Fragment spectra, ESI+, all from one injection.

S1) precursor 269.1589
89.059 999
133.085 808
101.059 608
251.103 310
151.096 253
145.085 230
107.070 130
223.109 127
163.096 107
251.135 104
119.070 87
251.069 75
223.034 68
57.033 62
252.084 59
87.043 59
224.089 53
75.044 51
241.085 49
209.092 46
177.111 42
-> By mass alone: 163.096 C7H15O4+, 151.096 C6H15O4+, 119.070 C5H11O3+, 107.070 C4H11O3+, 89.059 C4H9O2+, 75.044 C3H7O2+, 57.033 C3H5O+. Ranked ion formulas (unconfirmed): C11H25O7+ (67% of fragment height). tR 120 s.

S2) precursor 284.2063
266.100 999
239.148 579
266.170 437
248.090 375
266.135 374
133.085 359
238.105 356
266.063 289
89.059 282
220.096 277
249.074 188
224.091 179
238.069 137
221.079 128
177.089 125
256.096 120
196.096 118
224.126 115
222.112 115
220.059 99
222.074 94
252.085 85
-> Composition C12H30NO6+; not identified further. A better scan would help confirm this. tR 120 s.

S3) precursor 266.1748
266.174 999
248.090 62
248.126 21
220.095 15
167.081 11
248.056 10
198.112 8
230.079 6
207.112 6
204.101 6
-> Best ion formula, uncertain: C15H24NO3+. A better scan would help confirm this. tR 123 s.

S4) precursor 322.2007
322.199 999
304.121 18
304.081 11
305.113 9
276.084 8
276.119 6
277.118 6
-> Best ion formula, uncertain: C18H28NO4+. A better scan would help confirm this. tR 125 s.

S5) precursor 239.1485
89.059 999 C4H9O2+ from *CCOCCO
133.085 682
107.070 88 C4H11O3+ from *OCCOCCO
151.096 78 C6H15O4+ from *OCCOCCOCCO
177.112 72 C8H17O4+ from *CCOCCOCCOCCO
195.123 54 C8H19O5+
-> Likely pentaethylene glycol, OCCOCCOCCOCCOCCO (C10H22O6, [M+H]+). Likely class: Organooxygen compounds. Confidence 0.84. tR 125 s.
Candidates for C10H22O6 [M+H]+, with the chance of each: pentaethylene glycol, OCCOCCOCCOCCOCCO: 0.84; none of these: 0.16

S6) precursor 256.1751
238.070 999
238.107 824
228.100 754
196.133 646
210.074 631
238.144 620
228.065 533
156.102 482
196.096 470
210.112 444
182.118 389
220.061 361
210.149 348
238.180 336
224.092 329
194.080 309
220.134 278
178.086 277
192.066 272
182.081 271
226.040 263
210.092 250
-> Best ion formula, uncertain: C10H26NO6+. This ion alone may not settle the call. tR 130 s.

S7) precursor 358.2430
101.059 999 C5H9O2+
313.184 825 C13H29O8+
89.059 625 C4H9O2+
145.085 615 C7H13O3+
133.085 591
151.096 306 C6H15O4+
163.096 278 C7H15O4+
207.122 261
195.122 189 C8H19O5+
340.131 149
107.069 134 C4H11O3+
322.091 110
340.170 96
340.097 95
294.096 91
322.128 87
269.158 78 C11H25O7+
251.149 77
225.134 63
57.034 58 C3H5O+
312.108 58
177.112 58 C8H17O4+
-> Likely formula C15H32O8 ([M+NH4]+, ion C15H36NO8+). Confidence 0.85. tR 138 s.

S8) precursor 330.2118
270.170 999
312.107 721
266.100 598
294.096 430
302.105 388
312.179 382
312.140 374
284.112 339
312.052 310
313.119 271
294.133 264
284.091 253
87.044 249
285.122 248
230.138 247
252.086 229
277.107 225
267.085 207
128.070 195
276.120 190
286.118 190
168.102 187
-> By mass alone: 128.070 C6H10NO2+, 87.044 C4H7O2+. tR 144 s.

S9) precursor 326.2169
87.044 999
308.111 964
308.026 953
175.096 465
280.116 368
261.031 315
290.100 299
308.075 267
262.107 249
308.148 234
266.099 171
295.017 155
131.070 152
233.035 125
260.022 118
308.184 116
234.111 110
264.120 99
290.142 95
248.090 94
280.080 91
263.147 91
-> Likely formula C14H28O7 ([M+NH4]+, ion C14H32NO7+). tR 144 s.

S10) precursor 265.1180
265.118 999 precursor
247.107 378 C13H15N2O3+
247.142 64
229.097 51 C13H13N2O2+
248.091 44 C13H14NO4+
247.075 25
237.091 18
219.116 17
221.127 15 C12H17N2O2+
-> Likely formula C13H16N2O4 ([M+H]+, ion C13H17N2O4+). Confidence 0.72. tR 146 s.

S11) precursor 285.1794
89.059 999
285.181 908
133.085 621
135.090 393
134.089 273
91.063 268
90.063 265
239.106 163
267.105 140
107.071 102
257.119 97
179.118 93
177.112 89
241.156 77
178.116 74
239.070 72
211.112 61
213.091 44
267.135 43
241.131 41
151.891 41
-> By mass alone: 89.059 C4H9O2+. tR 156 s.

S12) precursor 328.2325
133.085 999
283.174 902 C12H27O7+
89.059 719 C4H9O2+
177.112 317 C8H17O4+
103.038 187 C4H7O3+
239.148 111 C10H23O6+
195.122 101 C8H19O5+
107.070 72 C4H11O3+
284.177 57
265.128 43
-> Tentatively CCOCCOCCOCCOCCOCCOCCO (C14H30O7, [M+NH4]+). Likely class: Organooxygen compounds. Confidence 0.61. tR 160 s.
Candidates for C14H30O7 [M+NH4]+, with the chance of each: CCOCCOCCOCCOCCOCCOCCO: 0.61; none of these: 0.39

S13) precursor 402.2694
133.085 999
89.059 959 C4H9O2+
145.085 707 C7H13O3+
101.059 669 C5H9O2+
384.154 490
357.209 414
384.111 267
195.121 261 C8H19O5+
207.121 258 C9H19O5+
357.141 252
151.095 250 C6H15O4+
177.111 227 C8H17O4+
385.135 212
356.114 155
239.148 143 C10H23O6+
107.069 136 C4H11O3+
358.173 133
379.178 131
374.126 107
384.190 106
374.165 103
367.269 99
-> Likely formula C17H36O9 ([M+NH4]+, ion C17H40NO9+). Confidence 0.86. tR 162 s.

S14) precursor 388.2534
87.043 999 C4H7O2+
131.070 447 C6H11O3+
219.122 152
89.059 109 C4H9O2+
371.120 104
175.096 100 C8H15O4+
133.085 92
113.059 80 C6H9O2+
370.135 63
343.122 59
371.158 50
157.086 48 C8H13O3+
307.175 46
117.090 45 C6H13O2+
-> Tentatively Octaethylene glycol, OCCOCCOCCOCCOCCOCCOCCOCCO or a related isomer (C16H34O9, [M+NH4]+). Likely class: Organooxygen compounds. Confidence 0.64. tR 164 s.
Candidates for C16H34O9 [M+NH4]+, with the chance of each: Octaethylene glycol, OCCOCCOCCOCCOCCOCCOCCOCCO: 0.44; none of these: 0.56

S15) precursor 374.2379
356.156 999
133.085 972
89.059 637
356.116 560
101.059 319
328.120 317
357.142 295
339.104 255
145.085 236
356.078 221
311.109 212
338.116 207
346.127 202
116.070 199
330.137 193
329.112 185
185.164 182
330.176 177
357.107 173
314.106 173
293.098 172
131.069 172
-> Composition C15H36NO9+; not identified further. A better scan would help confirm this. tR 166 s.

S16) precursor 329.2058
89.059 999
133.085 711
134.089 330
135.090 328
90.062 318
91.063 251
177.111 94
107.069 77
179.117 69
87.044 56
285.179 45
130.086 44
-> By mass alone: 107.069 C4H11O3+, 89.059 C4H9O2+, 87.044 C4H7O2+. tR 177 s.

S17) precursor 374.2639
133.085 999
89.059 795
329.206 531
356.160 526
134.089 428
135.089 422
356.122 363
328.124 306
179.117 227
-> By mass alone: 89.059 C4H9O2+. tR 179 s.

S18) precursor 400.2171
400.217 999 precursor
103.038 119 C4H7O3+
147.065 54 C6H11O4+
382.178 34
354.187 34
279.145 34 C15H21NO4+•
383.159 31
207.120 19
356.195 19
317.932 19
309.158 19
-> Best ion formula, uncertain: C16H34NO10+. Confidence 0.74. tR 184 s.

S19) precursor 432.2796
133.085 999
89.059 818 C4H9O2+ from *CCOCCO
177.111 255 C8H17O4+ from *CCOCCOCCOCCO
107.070 68 C4H11O3+ from *OCCOCCO
87.043 67 C4H7O2+
-> Likely Nonaethylene glycol, OCCOCCOCCOCCOCCOCCOCCOCCOCCO (C18H38O10, [M+NH4]+). Likely class: Organooxygen compounds. Confidence 0.88. tR 189 s.
Candidates for C18H38O10 [M+NH4]+, with the chance of each: Nonaethylene glycol, OCCOCCOCCOCCOCCOCCOCCOCCOCCO: 0.88; none of these: 0.12

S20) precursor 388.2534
133.085 999
89.059 759 C4H9O2+ from *CCOCCO
177.112 240 C8H17O4+ from *CCOCCOCCOCCO
107.070 102 C4H11O3+ from *OCCOCCO
371.231 101
52.948 42
119.030 42
122.024 41
-> Likely Octaethylene glycol, OCCOCCOCCOCCOCCOCCOCCOCCO (C16H34O9, [M+NH4]+). Likely class: Organooxygen compounds. Confidence 0.88. tR 193 s.
Candidates for C16H34O9 [M+NH4]+, with the chance of each: Octaethylene glycol, OCCOCCOCCOCCOCCOCCOCCOCCO: 0.88; none of these: 0.12

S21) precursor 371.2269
89.059 999 C4H9O2+
133.085 854
177.112 140 C8H17O4+
107.070 86 C4H11O3+
134.089 50
-> Tentatively Octaethylene glycol, OCCOCCOCCOCCOCCOCCOCCOCCO (C16H34O9, [M+H]+). Likely class: Organooxygen compounds. Confidence 0.57. tR 197 s.
Candidates for C16H34O9 [M+H]+, with the chance of each: Octaethylene glycol, OCCOCCOCCOCCOCCOCCOCCOCCO: 0.57; none of these: 0.43

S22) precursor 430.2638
103.038 999 C4H7O3+
133.085 803
89.059 571 C4H9O2+
87.044 371 C4H7O2+
177.111 283 C8H17O4+
131.070 239 C6H11O3+
147.065 210 C6H11O4+
175.096 136 C8H15O4+
163.096 102 C7H15O4+
385.205 96 C16H33O10+
107.070 79 C4H11O3+
207.122 78 C9H19O5+
235.117 74 C10H19O6+
191.091 63 C8H15O5+
134.089 49
219.121 42 C10H19O5+
121.085 42 C5H13O3+
-> Tentatively CCOC(=O)COCCOCCOCCOCCOCCOCCOCCO (C18H36O10, [M+NH4]+). Likely class: Carboxylic acids and derivatives. Confidence 0.69. tR 197 s.
Candidates for C18H36O10 [M+NH4]+, with the chance of each: CCOC(=O)COCCOCCOCCOCCOCCOCCOCCO: 0.69; COC(=O)CCOCCOCCOCCOCCOCCOCCOCCO: 0.05; none of these: 0.26

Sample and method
Source given for the study: environmental samples
Mass spectrometer: LTQ Orbitrap Elite
Study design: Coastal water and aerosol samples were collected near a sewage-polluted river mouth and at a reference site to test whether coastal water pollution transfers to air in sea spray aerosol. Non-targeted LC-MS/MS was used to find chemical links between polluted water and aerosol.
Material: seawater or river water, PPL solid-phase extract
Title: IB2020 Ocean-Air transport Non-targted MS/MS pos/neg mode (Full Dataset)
